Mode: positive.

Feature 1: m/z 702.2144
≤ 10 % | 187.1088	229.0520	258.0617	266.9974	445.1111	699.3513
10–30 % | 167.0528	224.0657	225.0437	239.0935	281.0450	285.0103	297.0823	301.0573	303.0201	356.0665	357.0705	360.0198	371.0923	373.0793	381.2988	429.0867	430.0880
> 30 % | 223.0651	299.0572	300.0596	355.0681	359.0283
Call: Reads as siloxane background ion. Confidence 0.95. Elutes at 10.6 min.

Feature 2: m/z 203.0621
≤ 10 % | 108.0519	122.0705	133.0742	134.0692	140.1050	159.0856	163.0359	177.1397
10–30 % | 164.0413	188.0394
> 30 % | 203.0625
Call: Best ion formula, uncertain: C11H11N2S+. This scan alone may not settle the call. Elutes at 10.2 min.

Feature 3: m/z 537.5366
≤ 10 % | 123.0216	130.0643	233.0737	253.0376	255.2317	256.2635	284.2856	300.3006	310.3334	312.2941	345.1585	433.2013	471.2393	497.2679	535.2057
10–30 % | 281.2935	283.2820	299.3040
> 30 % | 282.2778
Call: [M+H]+ of C34H68N2O2; a weak lead is N-[2-(hexadecanoylamino)ethyl]hexadecanamide, CCCCCCCCCCCCCCCC(=O)NCCNC(=O)CCCCCCCCCCCCCCC or something close to it. Likely class: Fatty Acyls. Confidence 0.67. Elutes at 10.3 min.
Chance of each structure for C34H68N2O2 [M+H]+: 67% N-[2-(hexadecanoylamino)ethyl]hexadecanamide, CCCCCCCCCCCCCCCC(=O)NCCNC(=O)CCCCCCCCCCCCCCC | 33% something else
Peak formulas, by exact mass: 299.3040 = C18H39N2O+ | 282.2778 = C18H36NO+ | 281.2935 = C18H37N2+

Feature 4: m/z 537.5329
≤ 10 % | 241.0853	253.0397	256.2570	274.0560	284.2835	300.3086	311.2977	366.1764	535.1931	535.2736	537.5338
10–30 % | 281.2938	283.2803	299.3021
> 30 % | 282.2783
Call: [M+H]+ of C34H68N2O2; a weak lead is N-[2-(hexadecanoylamino)ethyl]hexadecanamide, CCCCCCCCCCCCCCCC(=O)NCCNC(=O)CCCCCCCCCCCCCCC or something close to it. Likely class: Fatty Acyls. This scan alone may not settle the call. Confidence 0.53. Elutes at 10.4 min.
Chance of each structure for C34H68N2O2 [M+H]+: 53% N-[2-(hexadecanoylamino)ethyl]hexadecanamide, CCCCCCCCCCCCCCCC(=O)NCCNC(=O)CCCCCCCCCCCCCCC | 47% something else
Peak formulas, by exact mass: 537.5338 = C34H69N2O2+ (precursor) | 282.2783 = C18H36NO+ | 281.2938 = C18H37N2+

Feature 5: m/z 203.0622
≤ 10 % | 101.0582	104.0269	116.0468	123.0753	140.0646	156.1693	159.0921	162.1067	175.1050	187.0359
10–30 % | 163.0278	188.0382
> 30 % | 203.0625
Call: Best ion formula, uncertain: C11H11N2S+. This scan alone may not settle the call. Elutes at 10.8 min.

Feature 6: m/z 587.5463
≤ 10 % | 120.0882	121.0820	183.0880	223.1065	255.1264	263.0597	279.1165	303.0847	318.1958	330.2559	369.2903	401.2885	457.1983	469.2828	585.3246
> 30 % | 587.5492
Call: Best ion formula, uncertain: C36H72N2NaO2+. Another ion of the same compound would help confirm this. Elutes at 10.0 min.

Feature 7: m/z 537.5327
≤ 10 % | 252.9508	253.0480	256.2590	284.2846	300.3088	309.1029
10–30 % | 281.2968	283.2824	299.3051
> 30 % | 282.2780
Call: [M+H]+ of C34H68N2O2; a weak lead is N-[2-(hexadecanoylamino)ethyl]hexadecanamide, CCCCCCCCCCCCCCCC(=O)NCCNC(=O)CCCCCCCCCCCCCCC or something close to it. Likely class: Fatty Acyls. This scan alone may not settle the call. Confidence 0.53. Elutes at 10.4 min.
Chance of each structure for C34H68N2O2 [M+H]+: 53% N-[2-(hexadecanoylamino)ethyl]hexadecanamide, CCCCCCCCCCCCCCCC(=O)NCCNC(=O)CCCCCCCCCCCCCCC | 47% something else
Peak formulas, by exact mass: 299.3051 = C18H39N2O+ | 282.2780 = C18H36NO+

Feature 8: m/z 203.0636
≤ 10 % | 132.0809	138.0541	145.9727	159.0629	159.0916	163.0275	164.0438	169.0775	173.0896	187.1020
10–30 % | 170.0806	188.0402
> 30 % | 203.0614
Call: Ion formula C11H11N2S+; adduct and structure open. This scan alone may not settle the call. Elutes at 10.7 min.

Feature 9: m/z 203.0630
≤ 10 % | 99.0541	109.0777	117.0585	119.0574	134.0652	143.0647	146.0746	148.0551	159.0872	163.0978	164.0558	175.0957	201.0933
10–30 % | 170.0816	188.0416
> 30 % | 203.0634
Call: Best ion formula, uncertain: C11H11N2S+. This scan alone may not settle the call. Elutes at 10.1 min.

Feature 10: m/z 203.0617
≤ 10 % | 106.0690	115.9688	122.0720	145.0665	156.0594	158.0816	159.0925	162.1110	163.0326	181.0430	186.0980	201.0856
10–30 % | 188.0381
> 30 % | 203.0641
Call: Ion formula C11H11N2S+; adduct and structure open. This scan alone may not settle the call. Elutes at 10.6 min.

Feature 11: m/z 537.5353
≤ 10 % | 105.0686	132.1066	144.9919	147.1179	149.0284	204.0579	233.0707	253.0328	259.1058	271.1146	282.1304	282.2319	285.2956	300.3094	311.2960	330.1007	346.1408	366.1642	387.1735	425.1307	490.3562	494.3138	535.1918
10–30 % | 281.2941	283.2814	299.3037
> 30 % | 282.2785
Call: [M+H]+ of C34H68N2O2; a weak lead is N-[2-(hexadecanoylamino)ethyl]hexadecanamide, CCCCCCCCCCCCCCCC(=O)NCCNC(=O)CCCCCCCCCCCCCCC or something close to it. This scan alone may not settle the call. Confidence 0.62. Elutes at 11.0 min.
Chance of each structure for C34H68N2O2 [M+H]+: 62% N-[2-(hexadecanoylamino)ethyl]hexadecanamide, CCCCCCCCCCCCCCCC(=O)NCCNC(=O)CCCCCCCCCCCCCCC | 38% something else
Peak formulas, by exact mass: 299.3037 = C18H39N2O+ | 282.2785 = C18H36NO+ | 281.2941 = C18H37N2+

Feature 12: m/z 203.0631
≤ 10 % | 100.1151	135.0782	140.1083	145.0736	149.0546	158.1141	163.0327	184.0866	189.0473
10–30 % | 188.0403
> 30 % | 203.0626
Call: Likely formula C11H10N2S ([M+H]+, ion C11H11N2S+). Confidence 0.80. Elutes at 10.0 min.
Chance of each structure: 27% 3-phenyl-5,6-dihydroimidazo[2,1-b][1,3]thiazole, C1=C(c2ccccc2)N2CCN=C2S1 as [M+H]+ | 4% 1,4-dimethyl-[1,3]thiazolo[3,2-a]benzimidazol-4-ium, Cc1csc2n1c1ccccc1[n+]2C as [M]+ | 69% something else
Peak formulas, by exact mass: 203.0626 = C11H11N2S+ (precursor) | 189.0473 = C10H9N2S+ loss of CH2 | 188.0403 = C10H8N2S+• | 163.0327 = C8H7N2S+ loss of C3H4

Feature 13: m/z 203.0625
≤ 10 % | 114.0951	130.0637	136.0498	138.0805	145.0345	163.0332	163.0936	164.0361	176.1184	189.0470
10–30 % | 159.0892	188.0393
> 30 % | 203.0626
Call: Ion formula C11H11N2S+; adduct and structure open. This scan alone may not settle the call. Elutes at 10.5 min.

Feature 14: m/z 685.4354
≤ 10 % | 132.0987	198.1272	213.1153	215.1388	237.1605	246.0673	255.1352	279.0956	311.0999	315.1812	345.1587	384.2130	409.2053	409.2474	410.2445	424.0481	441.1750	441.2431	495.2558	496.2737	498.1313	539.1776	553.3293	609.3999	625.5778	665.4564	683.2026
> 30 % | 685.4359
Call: Best ion formula, uncertain: C42H63NaO4P+. Another ion of the same compound would help confirm this. Elutes at 10.2 min.

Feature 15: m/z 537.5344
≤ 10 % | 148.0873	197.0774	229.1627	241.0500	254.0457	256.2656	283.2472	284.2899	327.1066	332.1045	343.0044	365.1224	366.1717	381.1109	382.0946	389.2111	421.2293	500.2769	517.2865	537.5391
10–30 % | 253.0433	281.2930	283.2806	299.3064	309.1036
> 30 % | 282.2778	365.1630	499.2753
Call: Likely N-[2-(hexadecanoylamino)ethyl]hexadecanamide, CCCCCCCCCCCCCCCC(=O)NCCNC(=O)CCCCCCCCCCCCCCC or a close isomer (C34H68N2O2, [M+H]+). Some main peaks are unassigned, so the spectrum may be mixed. Elutes at 11.1 min.

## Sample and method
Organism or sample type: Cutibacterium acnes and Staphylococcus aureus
MS platform: maXis
Study design: Cutibacterium acnes and Staphylococcus aureus were grown alone and together in BHI liquid medium under anaerobic conditions for 3-5 days. Culture supernatants were extracted with XAD16 resin to compare the metabolites of monocultures and cocultures. Medium blanks, solvent blanks and a standard mix were also run.
Setting: anaerobic culture
Treatment: coculture
Medium: BHI liquid medium
Material: culture supernatant XAD16 extract
Method: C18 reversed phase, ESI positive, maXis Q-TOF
Strain: KPA171202 and JE2
Project: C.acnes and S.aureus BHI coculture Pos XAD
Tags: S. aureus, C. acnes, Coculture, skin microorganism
